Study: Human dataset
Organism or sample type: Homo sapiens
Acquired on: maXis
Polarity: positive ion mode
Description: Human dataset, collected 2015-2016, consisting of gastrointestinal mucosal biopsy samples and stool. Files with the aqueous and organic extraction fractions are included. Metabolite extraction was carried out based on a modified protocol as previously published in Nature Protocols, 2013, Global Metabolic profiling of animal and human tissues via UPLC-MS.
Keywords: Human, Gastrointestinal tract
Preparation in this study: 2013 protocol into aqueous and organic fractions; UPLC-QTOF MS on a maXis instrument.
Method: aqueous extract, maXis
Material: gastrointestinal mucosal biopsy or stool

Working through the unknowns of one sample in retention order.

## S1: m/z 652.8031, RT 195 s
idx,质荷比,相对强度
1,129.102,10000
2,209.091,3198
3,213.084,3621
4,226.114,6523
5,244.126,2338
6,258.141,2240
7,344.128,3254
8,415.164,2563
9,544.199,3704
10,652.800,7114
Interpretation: No confident formula. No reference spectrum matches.

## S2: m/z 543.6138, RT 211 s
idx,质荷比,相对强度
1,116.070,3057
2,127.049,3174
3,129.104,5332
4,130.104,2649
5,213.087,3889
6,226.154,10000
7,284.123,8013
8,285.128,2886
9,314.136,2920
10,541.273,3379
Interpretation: By mass alone: 129.104 C6H13N2O+, 116.070 C5H10NO2+. No confident formula. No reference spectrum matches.

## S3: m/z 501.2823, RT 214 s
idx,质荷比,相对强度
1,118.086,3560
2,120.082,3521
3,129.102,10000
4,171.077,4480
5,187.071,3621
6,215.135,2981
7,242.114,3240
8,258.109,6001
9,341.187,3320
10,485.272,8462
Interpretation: By mass alone: 120.082 C8H10N+, 118.086 C5H12NO2+. No confident formula. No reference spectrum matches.

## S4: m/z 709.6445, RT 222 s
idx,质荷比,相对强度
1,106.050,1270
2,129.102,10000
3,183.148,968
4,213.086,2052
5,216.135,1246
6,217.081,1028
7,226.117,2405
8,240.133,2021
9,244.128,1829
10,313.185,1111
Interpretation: By mass alone: 106.050 C3H8NO3+. No confident formula. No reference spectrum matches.

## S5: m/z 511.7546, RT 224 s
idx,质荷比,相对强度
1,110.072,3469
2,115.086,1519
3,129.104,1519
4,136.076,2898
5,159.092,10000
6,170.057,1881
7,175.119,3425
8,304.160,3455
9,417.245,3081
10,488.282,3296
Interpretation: By mass alone: 129.104 C6H13N2O+, 115.086 C5H11N2O+. No confident formula. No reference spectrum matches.

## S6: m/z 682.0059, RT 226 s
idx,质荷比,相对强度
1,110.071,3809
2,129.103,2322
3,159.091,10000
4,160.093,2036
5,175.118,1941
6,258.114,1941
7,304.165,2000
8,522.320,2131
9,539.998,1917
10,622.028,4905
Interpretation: No confident formula. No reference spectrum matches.

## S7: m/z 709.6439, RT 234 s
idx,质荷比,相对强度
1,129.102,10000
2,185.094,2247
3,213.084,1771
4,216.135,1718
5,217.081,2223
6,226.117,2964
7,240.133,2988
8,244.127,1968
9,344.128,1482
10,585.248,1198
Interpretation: No confident formula. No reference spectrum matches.

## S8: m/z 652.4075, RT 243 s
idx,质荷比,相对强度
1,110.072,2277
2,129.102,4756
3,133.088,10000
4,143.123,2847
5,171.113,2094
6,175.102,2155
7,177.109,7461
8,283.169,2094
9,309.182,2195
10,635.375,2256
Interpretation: Composition C28H62NO15+; not identified further. A better scan would help confirm this. Some main peaks are unassigned, so the spectrum may be mixed.

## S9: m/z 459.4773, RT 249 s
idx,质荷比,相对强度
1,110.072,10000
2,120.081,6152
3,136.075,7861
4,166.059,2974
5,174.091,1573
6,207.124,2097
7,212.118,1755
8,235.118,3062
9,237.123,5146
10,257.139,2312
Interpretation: By mass alone: 120.081 C8H10N+. No confident formula. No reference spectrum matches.

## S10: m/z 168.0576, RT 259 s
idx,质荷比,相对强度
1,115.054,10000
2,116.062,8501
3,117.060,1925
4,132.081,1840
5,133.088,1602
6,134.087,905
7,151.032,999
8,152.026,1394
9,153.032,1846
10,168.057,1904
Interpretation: Composition C9H11ClN+; not identified further. May be an in-source fragment.

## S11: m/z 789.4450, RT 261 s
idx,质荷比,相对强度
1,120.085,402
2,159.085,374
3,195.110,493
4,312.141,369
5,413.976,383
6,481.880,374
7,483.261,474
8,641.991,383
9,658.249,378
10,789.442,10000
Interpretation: Best ion formula, uncertain: C34H70NaO18+. Another ion of the same compound would help confirm this.

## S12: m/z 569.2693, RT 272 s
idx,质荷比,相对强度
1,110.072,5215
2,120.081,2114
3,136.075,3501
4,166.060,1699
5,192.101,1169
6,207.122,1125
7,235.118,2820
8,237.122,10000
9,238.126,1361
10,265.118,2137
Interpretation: No confident formula. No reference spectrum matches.

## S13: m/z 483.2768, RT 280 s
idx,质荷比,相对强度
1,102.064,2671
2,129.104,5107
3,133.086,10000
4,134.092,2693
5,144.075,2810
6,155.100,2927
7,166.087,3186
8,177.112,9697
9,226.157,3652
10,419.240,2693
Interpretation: By mass alone: 129.104 C6H13N2O+. No confident formula. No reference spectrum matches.

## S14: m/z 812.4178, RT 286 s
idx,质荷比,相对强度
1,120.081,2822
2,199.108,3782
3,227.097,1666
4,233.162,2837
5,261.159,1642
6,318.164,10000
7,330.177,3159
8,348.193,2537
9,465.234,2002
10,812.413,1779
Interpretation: By mass alone: 120.081 C8H10N+. No confident formula. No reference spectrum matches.

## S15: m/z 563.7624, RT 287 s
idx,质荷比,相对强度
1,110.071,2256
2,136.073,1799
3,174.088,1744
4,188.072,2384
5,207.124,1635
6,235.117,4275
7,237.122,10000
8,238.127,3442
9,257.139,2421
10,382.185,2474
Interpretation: No confident formula. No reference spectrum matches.

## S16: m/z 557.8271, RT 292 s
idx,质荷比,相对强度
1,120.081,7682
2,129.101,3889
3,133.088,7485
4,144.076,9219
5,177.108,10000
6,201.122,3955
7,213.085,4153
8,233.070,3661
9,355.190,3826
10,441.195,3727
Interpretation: By mass alone: 144.076 C5H10N3O2+, 120.081 C8H10N+. No confident formula. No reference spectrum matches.

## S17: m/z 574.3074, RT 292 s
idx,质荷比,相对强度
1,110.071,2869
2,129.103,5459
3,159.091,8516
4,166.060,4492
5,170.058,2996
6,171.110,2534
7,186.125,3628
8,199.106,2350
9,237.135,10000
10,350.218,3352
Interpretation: No confident formula. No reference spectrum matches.

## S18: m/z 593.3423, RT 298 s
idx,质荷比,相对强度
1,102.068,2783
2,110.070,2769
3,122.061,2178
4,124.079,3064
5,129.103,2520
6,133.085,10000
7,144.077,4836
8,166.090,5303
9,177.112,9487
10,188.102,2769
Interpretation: By mass alone: 122.061 C7H8NO+. No confident formula. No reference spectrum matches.

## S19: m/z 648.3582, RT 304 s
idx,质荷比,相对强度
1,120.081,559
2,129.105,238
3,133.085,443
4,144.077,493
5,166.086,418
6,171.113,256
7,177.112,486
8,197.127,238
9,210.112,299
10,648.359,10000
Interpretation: By mass alone: 120.081 C8H10N+. No confident formula. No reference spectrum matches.

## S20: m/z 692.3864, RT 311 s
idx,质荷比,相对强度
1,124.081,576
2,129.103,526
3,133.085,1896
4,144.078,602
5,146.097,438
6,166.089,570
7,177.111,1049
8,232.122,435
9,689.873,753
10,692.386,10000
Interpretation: By mass alone: 146.097 C10H12N+. No confident formula. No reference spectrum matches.

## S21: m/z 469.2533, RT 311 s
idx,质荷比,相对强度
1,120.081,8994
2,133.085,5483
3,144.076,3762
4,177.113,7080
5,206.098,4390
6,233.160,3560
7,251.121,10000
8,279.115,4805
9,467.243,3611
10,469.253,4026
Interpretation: By mass alone: 144.076 C5H10N3O2+, 120.081 C8H10N+. No confident formula. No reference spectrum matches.

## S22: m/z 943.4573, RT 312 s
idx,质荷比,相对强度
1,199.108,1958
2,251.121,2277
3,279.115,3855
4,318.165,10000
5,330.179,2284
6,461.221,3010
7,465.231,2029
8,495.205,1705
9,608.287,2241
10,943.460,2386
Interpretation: Best ion formula, uncertain: C45H67N8O12S+. (p = 0.62)

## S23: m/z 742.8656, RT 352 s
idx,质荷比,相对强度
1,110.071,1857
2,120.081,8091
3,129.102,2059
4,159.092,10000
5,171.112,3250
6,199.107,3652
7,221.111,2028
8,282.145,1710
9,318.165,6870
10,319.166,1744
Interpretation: By mass alone: 120.081 C8H10N+. No confident formula. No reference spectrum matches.

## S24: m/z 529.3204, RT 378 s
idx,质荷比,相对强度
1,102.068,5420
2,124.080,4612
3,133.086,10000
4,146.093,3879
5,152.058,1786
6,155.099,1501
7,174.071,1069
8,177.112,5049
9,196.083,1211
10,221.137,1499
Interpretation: Best ion formula, uncertain: C24H49O12+. Another ion of the same compound would help confirm this. (p = 0.77).
Peak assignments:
- 221.137 C10H21O5+
- 177.112 C8H17O4+
- 133.086 C6H13O3+

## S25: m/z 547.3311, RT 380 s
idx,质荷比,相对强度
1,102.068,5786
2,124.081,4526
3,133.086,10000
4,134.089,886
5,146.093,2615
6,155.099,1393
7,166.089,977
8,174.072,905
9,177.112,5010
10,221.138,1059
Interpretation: [M+H]+ of C24H50O13; best candidate, uncertain: dodecaethylene glycol, OCCOCCOCCOCCOCCOCCOCCOCCOCCOCCOCCOCCO. (p = 0.67).
Structure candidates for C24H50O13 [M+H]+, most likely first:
- dodecaethylene glycol, OCCOCCOCCOCCOCCOCCOCCOCCOCCOCCOCCOCCO 67%
- something else 33%
Peak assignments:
- 221.138 C10H21O5+
- 177.112 C8H17O4+
- 133.086 C6H13O3+

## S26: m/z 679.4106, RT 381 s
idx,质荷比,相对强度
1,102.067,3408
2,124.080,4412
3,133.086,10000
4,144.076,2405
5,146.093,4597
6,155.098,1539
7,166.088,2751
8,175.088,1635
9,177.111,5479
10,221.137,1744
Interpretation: [M+H]+ of C30H62O16; best candidate, uncertain: HO-PEG15-OH, OCCOCCOCCOCCOCCOCCOCCOCCOCCOCCOCCOCCOCCOCCOCCO. Likely class: Organooxygen compounds. A better scan would help confirm this. (p = 0.56).
Structure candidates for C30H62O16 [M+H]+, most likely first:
- HO-PEG15-OH, OCCOCCOCCOCCOCCOCCOCCOCCOCCOCCOCCOCCOCCOCCOCCO 56%
- something else 44%
Peak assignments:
- 221.137 C10H21O5+
- 177.111 C8H17O4+
- 133.086 C6H13O3+

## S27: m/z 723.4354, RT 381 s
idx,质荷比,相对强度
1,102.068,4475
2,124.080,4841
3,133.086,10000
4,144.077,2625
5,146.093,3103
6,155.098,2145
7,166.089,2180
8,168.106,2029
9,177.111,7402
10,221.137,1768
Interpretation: Best ion formula, uncertain: C32H67O17+. A better scan would help confirm this.

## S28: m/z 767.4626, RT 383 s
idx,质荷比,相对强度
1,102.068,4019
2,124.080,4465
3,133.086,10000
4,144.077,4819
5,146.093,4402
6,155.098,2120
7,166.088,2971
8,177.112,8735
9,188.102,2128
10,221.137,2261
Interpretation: [M+H]+ of C34H70O18; best candidate, uncertain: HO-PEG17-OH, OCCOCCOCCOCCOCCOCCOCCOCCOCCOCCOCCOCCOCCOCCOCCOCCOCCO. (p = 0.58).
Structure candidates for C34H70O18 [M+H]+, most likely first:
- HO-PEG17-OH, OCCOCCOCCOCCOCCOCCOCCOCCOCCOCCOCCOCCOCCOCCOCCOCCOCCO 58%
- something else 42%
Peak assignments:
- 221.137 C10H21O5+
- 177.112 C8H17O4+
- 133.086 C6H13O3+

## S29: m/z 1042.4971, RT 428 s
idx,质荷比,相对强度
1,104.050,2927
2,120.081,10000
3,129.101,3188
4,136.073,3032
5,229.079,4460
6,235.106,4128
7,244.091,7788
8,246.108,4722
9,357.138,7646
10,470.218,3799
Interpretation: By mass alone: 120.081 C8H10N+, 104.050 C7H6N+. No confident formula. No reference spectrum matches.

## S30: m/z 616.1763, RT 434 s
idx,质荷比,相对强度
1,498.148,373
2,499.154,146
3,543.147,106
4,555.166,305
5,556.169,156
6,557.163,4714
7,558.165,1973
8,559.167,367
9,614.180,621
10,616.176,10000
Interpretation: Formula candidates: C28H30N3O13+, score 0.24. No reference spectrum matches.

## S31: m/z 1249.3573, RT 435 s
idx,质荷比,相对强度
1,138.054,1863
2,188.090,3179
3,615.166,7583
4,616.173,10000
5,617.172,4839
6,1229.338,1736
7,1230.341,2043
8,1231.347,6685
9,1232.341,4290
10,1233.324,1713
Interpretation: Neutral losses: NH3 to 1232.341, H2O to 1231.347. No confident formula. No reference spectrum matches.

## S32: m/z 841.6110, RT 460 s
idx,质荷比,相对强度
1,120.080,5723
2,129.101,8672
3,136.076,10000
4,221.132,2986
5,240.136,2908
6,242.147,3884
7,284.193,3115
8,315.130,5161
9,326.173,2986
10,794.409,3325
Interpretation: No confident formula. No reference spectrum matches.

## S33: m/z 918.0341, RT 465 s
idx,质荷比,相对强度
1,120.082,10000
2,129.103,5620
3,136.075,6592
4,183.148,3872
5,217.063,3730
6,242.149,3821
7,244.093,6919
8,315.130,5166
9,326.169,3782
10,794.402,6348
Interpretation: By mass alone: 120.082 C8H10N+. No confident formula. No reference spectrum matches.

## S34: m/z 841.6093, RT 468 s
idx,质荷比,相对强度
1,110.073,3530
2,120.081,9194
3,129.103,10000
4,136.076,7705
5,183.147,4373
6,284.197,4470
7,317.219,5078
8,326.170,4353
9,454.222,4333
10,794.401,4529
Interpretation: By mass alone: 120.081 C8H10N+. No confident formula. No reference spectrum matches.
